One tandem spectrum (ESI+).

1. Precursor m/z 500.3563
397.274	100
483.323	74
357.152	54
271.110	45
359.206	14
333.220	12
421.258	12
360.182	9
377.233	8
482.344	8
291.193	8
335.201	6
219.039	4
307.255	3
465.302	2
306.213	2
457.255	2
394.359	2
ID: The ion is C27H50NO7+. This scan alone may not settle the call. Retention time: 1028 s.

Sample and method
Organism or sample type: Homo sapiens
Instrument: LTQ Orbitrap Velos
Preparation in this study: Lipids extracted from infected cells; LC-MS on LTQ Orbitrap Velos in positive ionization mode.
Dose: MOI 5
Method: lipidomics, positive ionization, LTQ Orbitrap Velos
Treatment: icSARS-CoV infection
Material: cells
Strain: 2B4
Time: 60 h post-infection
Title: Lipidomics charactarization of SARS infected 2B4 cells positive ionization
Keywords: proteomics
